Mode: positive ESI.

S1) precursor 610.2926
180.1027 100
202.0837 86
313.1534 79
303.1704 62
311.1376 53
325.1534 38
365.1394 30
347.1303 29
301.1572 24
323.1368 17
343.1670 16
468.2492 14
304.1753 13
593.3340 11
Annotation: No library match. Candidate ion formulas, none certain: C36H40N3O6+ (score 0.10, explains 97%). Eluted at 4.7 min.

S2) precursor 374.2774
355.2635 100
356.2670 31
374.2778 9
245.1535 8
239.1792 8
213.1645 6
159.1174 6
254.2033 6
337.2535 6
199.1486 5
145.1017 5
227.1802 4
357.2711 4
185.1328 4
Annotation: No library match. No formula scored well. Low-mass fragments fit 159.1174 C12H15+, 145.1017 C11H13+. Eluted at 4.6 min.

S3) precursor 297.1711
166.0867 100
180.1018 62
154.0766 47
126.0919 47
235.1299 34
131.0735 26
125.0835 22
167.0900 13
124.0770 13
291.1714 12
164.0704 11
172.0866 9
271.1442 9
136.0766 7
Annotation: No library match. No formula scored well. Low-mass fragments fit 172.0866 C10H10N3+, 136.0766 C8H10NO+, 126.0919 C7H12NO+. Eluted at 4.7 min.

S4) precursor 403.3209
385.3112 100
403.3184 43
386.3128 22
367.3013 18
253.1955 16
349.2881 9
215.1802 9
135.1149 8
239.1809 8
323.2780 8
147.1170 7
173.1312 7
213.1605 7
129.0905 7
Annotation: Ion formula C26H43O3+; adduct and structure open. A better scan would help confirm this. Eluted at 4.5 min.
Peaks: 129.0905: C7H13O2+; 147.1170: C11H15+; 215.1802: C16H23+; 349.2881: C26H37+ loss of 3 H2O; 367.3013: C26H39O+ loss of 2 H2O; 385.3112: C26H41O2+ loss of H2O; 403.3184: C26H43O3+ (precursor)

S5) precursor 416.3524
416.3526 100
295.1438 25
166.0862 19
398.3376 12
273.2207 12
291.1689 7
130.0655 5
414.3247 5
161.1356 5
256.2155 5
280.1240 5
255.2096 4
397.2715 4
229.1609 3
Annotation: Ion formula probably C27H46NO2+. Eluted at 4.4 min.

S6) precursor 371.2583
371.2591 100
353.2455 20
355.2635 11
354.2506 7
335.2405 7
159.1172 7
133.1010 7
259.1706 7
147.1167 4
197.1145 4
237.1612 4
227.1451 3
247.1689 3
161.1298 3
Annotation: Ion formula C24H35O3+; adduct and structure open. Possibly formed in the source. Eluted at 4.5 min.

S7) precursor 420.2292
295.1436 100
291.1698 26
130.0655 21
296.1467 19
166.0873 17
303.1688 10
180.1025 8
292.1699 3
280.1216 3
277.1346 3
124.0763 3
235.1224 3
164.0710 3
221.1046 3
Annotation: Ion formula probably C25H30N3O3+. Eluted at 4.4 min.
Peaks: 130.0655: C9H8N+; 166.0873: C9H12NO2+; 180.1025: C10H14NO2+; 291.1698: C16H23N2O3+; 295.1436: C18H19N2O2+

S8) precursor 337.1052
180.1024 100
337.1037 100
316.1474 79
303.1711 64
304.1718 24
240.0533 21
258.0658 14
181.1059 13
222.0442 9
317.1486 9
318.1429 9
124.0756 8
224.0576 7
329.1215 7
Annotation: Ion formula C18H18NaO5+; adduct and structure open. This ion alone may not settle the call. Much of the strong signal is not assigned to this ion. Eluted at 4.7 min.

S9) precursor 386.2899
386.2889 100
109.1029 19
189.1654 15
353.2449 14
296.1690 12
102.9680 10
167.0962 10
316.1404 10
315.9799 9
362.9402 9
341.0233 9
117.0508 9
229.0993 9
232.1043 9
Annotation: Ion formula probably C21H40NO5+. A better scan would help confirm this. Eluted at 4.8 min.

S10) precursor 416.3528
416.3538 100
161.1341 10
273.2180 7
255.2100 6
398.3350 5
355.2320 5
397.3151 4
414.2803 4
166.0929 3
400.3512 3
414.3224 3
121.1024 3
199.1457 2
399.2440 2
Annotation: Ion formula C27H46NO2+; adduct and structure open. Eluted at 4.5 min.

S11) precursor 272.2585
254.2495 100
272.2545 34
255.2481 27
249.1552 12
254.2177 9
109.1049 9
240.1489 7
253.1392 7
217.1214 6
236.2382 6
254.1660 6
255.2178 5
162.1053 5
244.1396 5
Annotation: Ion formula probably C16H34NO2+. Eluted at 4.9 min.

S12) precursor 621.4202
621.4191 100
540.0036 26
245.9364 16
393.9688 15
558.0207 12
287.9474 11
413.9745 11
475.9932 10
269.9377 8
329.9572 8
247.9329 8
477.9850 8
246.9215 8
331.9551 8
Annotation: Ion formula C30H62NaO11+; adduct and structure open. This ion alone may not settle the call. Much of the strong signal is not assigned to this ion. Eluted at 4.9 min.

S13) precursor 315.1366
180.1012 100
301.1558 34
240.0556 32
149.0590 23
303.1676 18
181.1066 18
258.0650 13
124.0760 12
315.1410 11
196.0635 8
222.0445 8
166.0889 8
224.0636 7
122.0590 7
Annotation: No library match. No formula scored well. Low-mass fragments fit 124.0760 C7H10NO+. Eluted at 4.6 min.

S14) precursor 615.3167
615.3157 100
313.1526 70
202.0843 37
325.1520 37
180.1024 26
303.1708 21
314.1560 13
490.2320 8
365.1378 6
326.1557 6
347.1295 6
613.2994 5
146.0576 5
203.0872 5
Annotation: [M+Na]+ of C33H44N4O6; best candidate, uncertain: Urobilinogen, CCC1=C(C)C(Cc2[nH]c(Cc3[nH]c(CC4NC(=O)C(C)=C4CC)c(C)c3CCC(=O)O)c(CCC(=O)O)c2C)NC1=O. Likely class: Tetrapyrroles and derivatives. Eluted at 4.7 min.
Structure candidates for C33H44N4O6 [M+Na]+, most likely first: Urobilinogen, CCC1=C(C)C(Cc2[nH]c(Cc3[nH]c(CC4NC(=O)C(C)=C4CC)c(C)c3CCC(=O)O)c(CCC(=O)O)c2C)NC1=O (53%); CCC1=C(C)C(Cc2[nH]c(Cc3[nH]c(CC4NC(=O)C(CC)=C4C)c(C)c3CCC(=O)O)c(CCC(=O)O)c2C)NC1=O (16%); other (31%)
Peaks: 146.0576: C7H9NNaO+; 180.1024: C10H14NO2+; 202.0843: C10H13NNaO2+; 313.1526: C16H22N2NaO3+; 347.1295: C22H19O4+; 615.3157: C33H44N4NaO6+ (precursor)

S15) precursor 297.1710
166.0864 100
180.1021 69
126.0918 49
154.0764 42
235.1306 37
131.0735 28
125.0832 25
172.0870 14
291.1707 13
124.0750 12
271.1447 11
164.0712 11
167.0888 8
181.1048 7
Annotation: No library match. No formula scored well. Low-mass fragments fit 172.0870 C10H10N3+, 126.0918 C7H12NO+. Eluted at 4.7 min.

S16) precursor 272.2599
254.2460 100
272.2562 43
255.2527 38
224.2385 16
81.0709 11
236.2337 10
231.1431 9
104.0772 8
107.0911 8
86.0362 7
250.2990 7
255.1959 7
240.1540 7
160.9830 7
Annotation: Ion formula C16H34NO2+; adduct and structure open. A better scan would help confirm this. Eluted at 4.9 min.

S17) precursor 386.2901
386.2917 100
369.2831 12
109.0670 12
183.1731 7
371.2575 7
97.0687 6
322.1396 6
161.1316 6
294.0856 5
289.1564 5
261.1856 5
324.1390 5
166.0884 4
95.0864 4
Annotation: Ion formula probably C21H40NO5+. A better scan would help confirm this. Eluted at 4.8 min.

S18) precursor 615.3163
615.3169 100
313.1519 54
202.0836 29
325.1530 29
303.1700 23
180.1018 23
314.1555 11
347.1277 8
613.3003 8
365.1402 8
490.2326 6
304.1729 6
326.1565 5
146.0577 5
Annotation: [M+Na]+ of C33H44N4O6; best candidate, uncertain: Urobilinogen, CCC1=C(C)C(Cc2[nH]c(Cc3[nH]c(CC4NC(=O)C(C)=C4CC)c(C)c3CCC(=O)O)c(CCC(=O)O)c2C)NC1=O. Likely class: Tetrapyrroles and derivatives. Eluted at 4.7 min.
Structure candidates for C33H44N4O6 [M+Na]+, most likely first: Urobilinogen, CCC1=C(C)C(Cc2[nH]c(Cc3[nH]c(CC4NC(=O)C(C)=C4CC)c(C)c3CCC(=O)O)c(CCC(=O)O)c2C)NC1=O (67%); CCC1=C(C)C(Cc2[nH]c(Cc3[nH]c(CC4NC(=O)C(CC)=C4C)c(C)c3CCC(=O)O)c(CCC(=O)O)c2C)NC1=O (9%); other (24%)
Peaks: 146.0577: C7H9NNaO+; 180.1018: C10H14NO2+; 202.0836: C10H13NNaO2+; 303.1700: C17H23N2O3+; 325.1530: C17H22N2NaO3+; 347.1277: C22H19O4+; 365.1402: C22H21O5+; 615.3169: C33H44N4NaO6+ (precursor)

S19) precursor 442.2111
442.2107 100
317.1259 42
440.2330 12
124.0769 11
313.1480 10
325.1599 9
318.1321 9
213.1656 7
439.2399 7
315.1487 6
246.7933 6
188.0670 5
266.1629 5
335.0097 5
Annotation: Ion formula probably C25H29N3NaO3+. This ion alone may not settle the call. Eluted at 4.4 min.

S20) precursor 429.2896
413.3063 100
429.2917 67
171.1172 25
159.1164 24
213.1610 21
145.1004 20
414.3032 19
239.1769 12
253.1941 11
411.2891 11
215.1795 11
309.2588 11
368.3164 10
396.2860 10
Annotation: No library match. No formula scored well. Low-mass fragments fit 171.1172 C13H15+, 159.1164 C12H15+. Eluted at 4.8 min.

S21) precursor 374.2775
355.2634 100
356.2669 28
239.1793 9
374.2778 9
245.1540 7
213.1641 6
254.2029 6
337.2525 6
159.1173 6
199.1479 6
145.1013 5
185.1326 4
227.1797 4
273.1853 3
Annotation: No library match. No formula scored well. Low-mass fragments fit 159.1173 C12H15+, 145.1013 C11H13+. Eluted at 4.6 min.

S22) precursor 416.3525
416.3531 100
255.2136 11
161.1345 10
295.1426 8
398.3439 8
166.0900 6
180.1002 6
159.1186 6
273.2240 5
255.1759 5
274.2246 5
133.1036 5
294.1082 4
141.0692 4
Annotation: Ion formula probably C27H46NO2+. Eluted at 4.4 min.

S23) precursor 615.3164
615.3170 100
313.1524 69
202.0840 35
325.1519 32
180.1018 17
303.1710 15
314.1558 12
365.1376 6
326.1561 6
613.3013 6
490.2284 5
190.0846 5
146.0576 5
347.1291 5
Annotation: [M+Na]+ of C33H44N4O6; best candidate, uncertain: Urobilinogen, CCC1=C(C)C(Cc2[nH]c(Cc3[nH]c(CC4NC(=O)C(C)=C4CC)c(C)c3CCC(=O)O)c(CCC(=O)O)c2C)NC1=O. Likely class: Tetrapyrroles and derivatives. Eluted at 4.7 min.
Structure candidates for C33H44N4O6 [M+Na]+, most likely first: Urobilinogen, CCC1=C(C)C(Cc2[nH]c(Cc3[nH]c(CC4NC(=O)C(C)=C4CC)c(C)c3CCC(=O)O)c(CCC(=O)O)c2C)NC1=O (68%); CCC1=C(C)C(Cc2[nH]c(Cc3[nH]c(CC4NC(=O)C(CC)=C4C)c(C)c3CCC(=O)O)c(CCC(=O)O)c2C)NC1=O (9%); other (23%)
Peaks: 146.0576: C7H9NNaO+; 180.1018: C10H14NO2+; 190.0846: C9H13NNaO2+; 202.0840: C10H13NNaO2+; 347.1291: C22H19O4+; 615.3170: C33H44N4NaO6+ (precursor)

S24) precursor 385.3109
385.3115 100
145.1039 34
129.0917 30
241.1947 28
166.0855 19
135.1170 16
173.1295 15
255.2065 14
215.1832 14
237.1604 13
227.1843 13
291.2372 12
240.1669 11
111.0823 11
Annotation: Ion formula probably C26H41O2+. Eluted at 4.5 min.

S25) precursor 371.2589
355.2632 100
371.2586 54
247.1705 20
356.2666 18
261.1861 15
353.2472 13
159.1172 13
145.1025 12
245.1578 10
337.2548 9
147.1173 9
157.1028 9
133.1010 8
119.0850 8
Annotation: Ion formula C24H35O3+; adduct and structure open. Possibly formed in the source. Eluted at 4.5 min.

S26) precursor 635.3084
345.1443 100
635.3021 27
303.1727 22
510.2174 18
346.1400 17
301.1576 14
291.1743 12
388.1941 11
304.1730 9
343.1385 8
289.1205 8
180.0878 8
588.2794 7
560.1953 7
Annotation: Ion C34H43N4O8+, likely [M+H]+ of C34H42N4O8; structure open. Likely class: Tetrapyrroles and derivatives. A better scan would help confirm this. Eluted at 4.5 min.
Peaks: 291.1743: C21H23O+; 303.1727: C20H21N3+•; 345.1443: C18H21N2O5+; 346.1400: C17H20N3O5+; 388.1941: C16H28N4O7+•; 510.2174: C31H30N2O5+•; 635.3021: C34H43N4O8+ (precursor)

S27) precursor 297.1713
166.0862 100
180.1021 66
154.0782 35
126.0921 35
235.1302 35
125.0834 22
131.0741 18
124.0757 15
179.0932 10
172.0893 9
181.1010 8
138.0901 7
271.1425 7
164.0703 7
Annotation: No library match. No formula scored well. Low-mass fragments fit 126.0921 C7H12NO+, 124.0757 C7H10NO+. Eluted at 4.7 min.

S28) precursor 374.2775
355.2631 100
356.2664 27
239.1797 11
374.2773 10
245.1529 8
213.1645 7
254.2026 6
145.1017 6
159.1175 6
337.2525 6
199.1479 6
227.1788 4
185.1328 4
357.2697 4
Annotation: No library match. No formula scored well. Low-mass fragments fit 159.1175 C12H15+, 145.1017 C11H13+. Eluted at 4.5 min.

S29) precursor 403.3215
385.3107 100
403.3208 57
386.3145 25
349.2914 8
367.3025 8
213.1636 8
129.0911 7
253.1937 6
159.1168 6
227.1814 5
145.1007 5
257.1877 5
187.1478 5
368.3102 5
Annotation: Ion formula C26H43O3+; adduct and structure open. A better scan would help confirm this. Eluted at 4.5 min.
Peaks: 129.0911: C7H13O2+; 145.1007: C11H13+; 159.1168: C12H15+; 187.1478: C14H19+; 213.1636: C16H21+; 385.3107: C26H41O2+ loss of H2O; 403.3208: C26H43O3+ (precursor)

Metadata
Organism or sample type: Homo sapiens
Instrument: impact
Preparation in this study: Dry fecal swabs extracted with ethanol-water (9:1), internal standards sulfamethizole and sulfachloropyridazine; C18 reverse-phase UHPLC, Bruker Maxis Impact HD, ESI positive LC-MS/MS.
Sample metadata: method: C18 reverse phase, ESI positive, Maxis Impact HD; time: day 6; material: feces; extract: ethanol-water (9:1); clinical group: healthy
Dataset: Malawi Legume Study
Tags: Stool, metabolomics
MassIVE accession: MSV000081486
